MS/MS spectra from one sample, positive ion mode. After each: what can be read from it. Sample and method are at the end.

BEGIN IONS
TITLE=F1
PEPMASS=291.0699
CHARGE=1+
72.081 43 C4H10N+
86.096 21
101.071 8 C4H9N2O+
118.086 22
127.050 34 C5H7N2O2+
143.118 11
145.061 13 C5H9N2O3+
159.028 100 C5H4N4NaO+
173.056 7 C6H9N2O4+
173.129 6
178.059 9 C6H9N3NaO2+
187.107 5
END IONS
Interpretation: Tentative composition C10H12N4NaO5+. Confidence 0.66. RT = 76 s.
Possible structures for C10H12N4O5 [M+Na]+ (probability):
26% Inosine, O=c1nc[nH]c2c1ncn2C1OC(CO)C(O)C1O
74% something else

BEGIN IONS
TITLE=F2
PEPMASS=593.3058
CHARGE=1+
70.065 15 C4H8N+
72.081 3 C4H10N+
86.096 9 C5H12N+
110.071 2 C5H8N3+
120.081 5 C8H10N+
173.129 2 C8H17N2O2+
201.124 5 C9H17N2O3+
215.139 5 C10H19N2O3+
229.155 2 C11H21N2O3+
397.178 5 C22H30KO4+
437.209 2
475.234 2
478.235 6 C25H35KN4O3+•
493.248 3
494.237 31 C21H37KN5O6+ (C5H9NO lost)
547.292 8
549.298 1
593.303 100 C26H46KN6O7+ precursor
END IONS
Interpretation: C26H46KN6O7+; most likely C26H46N6O7 as [M+K]+. No structure assigned. Class: Polypeptides. This ion alone may not settle the call. Confidence 0.89. RT = 200 s

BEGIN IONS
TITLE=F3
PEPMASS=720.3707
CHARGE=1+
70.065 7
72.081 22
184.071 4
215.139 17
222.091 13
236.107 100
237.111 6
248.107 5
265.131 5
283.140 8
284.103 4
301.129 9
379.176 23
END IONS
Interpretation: Low-mass fragments fit 72.081 C4H10N+, 70.065 C4H8N+. No formula scored well. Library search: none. RT = 226 s

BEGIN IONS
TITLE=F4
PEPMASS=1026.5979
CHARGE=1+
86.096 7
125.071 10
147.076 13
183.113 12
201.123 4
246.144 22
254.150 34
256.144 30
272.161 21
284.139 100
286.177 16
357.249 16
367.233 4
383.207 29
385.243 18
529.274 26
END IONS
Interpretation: Low-mass fragments fit 147.076 C5H11N2O3+, 125.071 C6H9N2O+, 86.096 C5H12N+. No formula scored well. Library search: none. RT = 245 s

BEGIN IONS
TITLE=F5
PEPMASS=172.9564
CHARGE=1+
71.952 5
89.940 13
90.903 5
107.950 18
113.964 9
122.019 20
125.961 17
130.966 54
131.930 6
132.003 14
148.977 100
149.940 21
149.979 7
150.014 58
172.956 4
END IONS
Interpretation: Reads as inorganic or metal-containing ion. Confidence 0.80. RT = 255 s

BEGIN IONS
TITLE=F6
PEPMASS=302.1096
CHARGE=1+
70.040 100
84.960 11
123.024 13 C7H4FO+
233.076 11 C14H11F2O+ (C2H3N3 lost)
237.908 25
240.232 31
241.235 4
256.882 6
261.109 14
END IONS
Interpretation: [M+H]+ of C16H13F2N3O; best candidate, uncertain: flutriafol, OC(Cn1cncn1)(c1ccc(F)cc1)c1ccccc1F. Class: Benzene and substituted derivatives. Confidence 0.67. RT = 310 s.
Possible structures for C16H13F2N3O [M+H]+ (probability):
67% flutriafol, OC(Cn1cncn1)(c1ccc(F)cc1)c1ccccc1F
7% 1,1-bis(4-fluorophenyl)-2-(1,2,4-triazol-1-yl)ethanol, OC(Cn1cncn1)(c1ccc(F)cc1)c1ccc(F)cc1
26% something else

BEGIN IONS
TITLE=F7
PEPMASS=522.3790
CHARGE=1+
86.096 50 C5H12N+
132.102 89 C6H14NO2+
159.117 5 C12H15+
161.132 4 C12H17+
199.149 4 C15H19+
209.133 21 C16H17+
213.164 19 C16H21+
214.144 22 C11H20NO3+
227.144 24 C16H19O+
227.180 6 C17H23+
295.241 4
319.243 40
337.252 100
338.255 5
355.263 4
422.343 5 C29H44NO+
468.348 44 C30H46NO3+ (3 H2O lost)
END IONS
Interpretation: Composition C30H52NO6+; not identified further. Class: Steroids and steroid derivatives. Confidence 1.00. RT = 352 s

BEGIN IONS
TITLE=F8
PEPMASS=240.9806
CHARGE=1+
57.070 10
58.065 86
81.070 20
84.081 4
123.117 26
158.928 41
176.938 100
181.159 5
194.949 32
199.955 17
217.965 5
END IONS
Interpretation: No formula scored well. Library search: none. RT = 724 s

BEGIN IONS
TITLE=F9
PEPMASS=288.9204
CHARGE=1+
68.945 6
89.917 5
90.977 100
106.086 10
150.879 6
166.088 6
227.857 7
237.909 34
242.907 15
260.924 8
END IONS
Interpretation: Reads as inorganic or metal-containing ion. Confidence 0.65. RT = 736 s

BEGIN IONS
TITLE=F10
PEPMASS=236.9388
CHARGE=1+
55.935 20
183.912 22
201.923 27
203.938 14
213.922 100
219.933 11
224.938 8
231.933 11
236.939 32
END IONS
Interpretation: Reads as inorganic or metal-containing ion. Confidence 0.80. RT = 900 s

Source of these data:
Organism listed for the study: Mammalia
Instrument: Q Exactive
Method: LC-MS/MS, Q Exactive, DDA
Extract: 50% methanol
Material: in vitro digested food
Title: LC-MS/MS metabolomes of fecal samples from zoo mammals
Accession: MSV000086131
